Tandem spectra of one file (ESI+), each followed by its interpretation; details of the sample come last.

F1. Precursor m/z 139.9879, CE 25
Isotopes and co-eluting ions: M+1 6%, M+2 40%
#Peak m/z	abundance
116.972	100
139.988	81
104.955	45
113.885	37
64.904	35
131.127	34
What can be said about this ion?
Likely inorganic or metal-containing ion. Estimated probability 0.65. It comes off at 1850 s.

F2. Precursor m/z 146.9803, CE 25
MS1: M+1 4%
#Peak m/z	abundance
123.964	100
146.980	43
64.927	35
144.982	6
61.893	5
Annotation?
Likely inorganic or metal-containing ion. Estimated probability 0.65. It comes off at 1851 s.

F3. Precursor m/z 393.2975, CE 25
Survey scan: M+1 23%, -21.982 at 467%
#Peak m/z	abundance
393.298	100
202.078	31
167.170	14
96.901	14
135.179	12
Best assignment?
Best ion formula, uncertain: C22H42NaO4+. This scan alone may not settle the call. It comes off at 1815 s.

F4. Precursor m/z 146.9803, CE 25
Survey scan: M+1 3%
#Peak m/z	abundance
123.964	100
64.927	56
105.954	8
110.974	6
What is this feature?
Likely inorganic or metal-containing ion. Estimated probability 0.80. It comes off at 1926 s.

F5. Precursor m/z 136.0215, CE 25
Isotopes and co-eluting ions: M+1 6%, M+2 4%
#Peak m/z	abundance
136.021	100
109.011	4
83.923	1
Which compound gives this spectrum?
Ion formula C7H6NS+; adduct and structure open. This scan alone may not settle the call. Estimated probability 0.98. It comes off at 1914 s.
Peaks:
  109.011: C6H5S+
  136.021: C7H6NS+ precursor

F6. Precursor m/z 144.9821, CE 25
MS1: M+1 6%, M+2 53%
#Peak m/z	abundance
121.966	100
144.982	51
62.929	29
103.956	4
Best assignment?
Likely inorganic or metal-containing ion. Estimated probability 0.80. It comes off at 1769 s.

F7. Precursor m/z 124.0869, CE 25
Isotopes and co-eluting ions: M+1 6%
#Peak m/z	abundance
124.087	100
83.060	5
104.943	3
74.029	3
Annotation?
Ion formula C6H10N3+; adduct and structure open. It comes off at 1934 s.

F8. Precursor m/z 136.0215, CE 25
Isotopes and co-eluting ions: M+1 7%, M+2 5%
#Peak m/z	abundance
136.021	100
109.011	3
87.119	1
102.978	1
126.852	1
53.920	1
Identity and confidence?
Ion formula C7H6NS+; adduct and structure open. It comes off at 1884 s.

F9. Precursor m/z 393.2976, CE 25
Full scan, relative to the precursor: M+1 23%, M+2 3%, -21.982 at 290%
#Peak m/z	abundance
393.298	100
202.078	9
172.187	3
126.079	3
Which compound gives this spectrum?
Ion formula C22H42NaO4+; adduct and structure open. This scan alone may not settle the call. It comes off at 1749 s.

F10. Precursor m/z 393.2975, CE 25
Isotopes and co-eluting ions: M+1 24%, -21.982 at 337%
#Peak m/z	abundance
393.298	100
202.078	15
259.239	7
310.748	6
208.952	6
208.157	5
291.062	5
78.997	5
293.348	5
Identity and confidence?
Best ion formula, uncertain: C22H42NaO4+. This scan alone may not settle the call. It comes off at 1787 s.

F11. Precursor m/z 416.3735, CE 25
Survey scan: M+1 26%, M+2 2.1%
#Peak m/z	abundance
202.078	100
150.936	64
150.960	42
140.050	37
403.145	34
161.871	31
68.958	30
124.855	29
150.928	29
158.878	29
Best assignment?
Best ion formula, uncertain: C24H50NO4+. Much of the strong signal is not assigned to this ion. It comes off at 1755 s.

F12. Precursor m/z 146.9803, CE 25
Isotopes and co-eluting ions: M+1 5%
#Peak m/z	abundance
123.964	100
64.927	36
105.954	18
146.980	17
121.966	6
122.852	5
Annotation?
Likely inorganic or metal-containing ion. Estimated probability 0.65. It comes off at 1769 s.

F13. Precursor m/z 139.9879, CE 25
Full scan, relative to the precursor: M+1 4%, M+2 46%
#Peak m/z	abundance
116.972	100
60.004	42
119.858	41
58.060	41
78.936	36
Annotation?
Likely inorganic or metal-containing ion. Estimated probability 0.65. It comes off at 1937 s.

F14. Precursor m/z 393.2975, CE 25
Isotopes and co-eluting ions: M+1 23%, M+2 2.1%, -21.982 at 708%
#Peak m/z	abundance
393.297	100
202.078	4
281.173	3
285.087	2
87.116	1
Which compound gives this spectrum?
Best ion formula, uncertain: C22H42NaO4+. It comes off at 1739 s.

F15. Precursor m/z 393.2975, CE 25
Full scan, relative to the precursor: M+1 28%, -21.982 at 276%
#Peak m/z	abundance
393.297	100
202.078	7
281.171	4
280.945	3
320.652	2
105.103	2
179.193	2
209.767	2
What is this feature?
Ion formula C22H42NaO4+; adduct and structure open. Another ion of the same compound would help confirm this. It comes off at 1765 s.

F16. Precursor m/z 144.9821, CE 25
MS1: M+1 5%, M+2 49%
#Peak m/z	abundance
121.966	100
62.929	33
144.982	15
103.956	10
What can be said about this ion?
Likely inorganic or metal-containing ion. Estimated probability 0.80. It comes off at 1739 s.

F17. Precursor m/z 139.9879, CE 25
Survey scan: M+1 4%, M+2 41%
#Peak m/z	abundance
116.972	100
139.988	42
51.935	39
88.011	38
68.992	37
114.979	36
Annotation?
Likely inorganic or metal-containing ion. Estimated probability 0.65. It comes off at 1950 s.

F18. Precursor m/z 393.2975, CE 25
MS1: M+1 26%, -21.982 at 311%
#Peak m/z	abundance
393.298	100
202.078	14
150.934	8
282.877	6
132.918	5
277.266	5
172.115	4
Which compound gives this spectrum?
Best ion formula, uncertain: C22H42NaO4+. This scan alone may not settle the call. It comes off at 1914 s.

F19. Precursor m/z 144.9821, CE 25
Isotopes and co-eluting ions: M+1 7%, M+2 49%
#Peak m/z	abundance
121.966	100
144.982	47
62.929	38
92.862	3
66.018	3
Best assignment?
Likely inorganic or metal-containing ion. Estimated probability 0.65. It comes off at 1926 s.

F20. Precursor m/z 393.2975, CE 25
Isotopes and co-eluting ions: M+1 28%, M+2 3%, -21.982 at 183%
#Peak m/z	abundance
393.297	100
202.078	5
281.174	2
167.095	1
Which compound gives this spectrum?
Best ion formula, uncertain: C22H42NaO4+. This scan alone may not settle the call. It comes off at 1924 s.

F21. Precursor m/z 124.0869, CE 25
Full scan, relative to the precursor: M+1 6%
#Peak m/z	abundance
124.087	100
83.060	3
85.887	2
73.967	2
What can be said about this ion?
Ion formula C6H10N3+; adduct and structure open. It comes off at 1945 s.

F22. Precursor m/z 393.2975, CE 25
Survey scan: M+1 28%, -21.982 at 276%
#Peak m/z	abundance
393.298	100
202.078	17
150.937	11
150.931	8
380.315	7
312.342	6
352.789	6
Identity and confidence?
Ion formula C22H42NaO4+; adduct and structure open. Another ion of the same compound would help confirm this. It comes off at 1765 s.

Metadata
Organism or sample type: Homo sapiens
Instrument: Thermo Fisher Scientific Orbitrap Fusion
Sample: extract: methanol; clinical group: maternal vitamin D deficient (25-D <20 ng/mL); material: infant stool; vitamin d status: Low; sample source: Infant Stool MS Ionization; chromatography: Reversed phase; Phenomenex Luna C18 (100 mm x 1 mm, 3-micron, 100 angstrom Pore)
Data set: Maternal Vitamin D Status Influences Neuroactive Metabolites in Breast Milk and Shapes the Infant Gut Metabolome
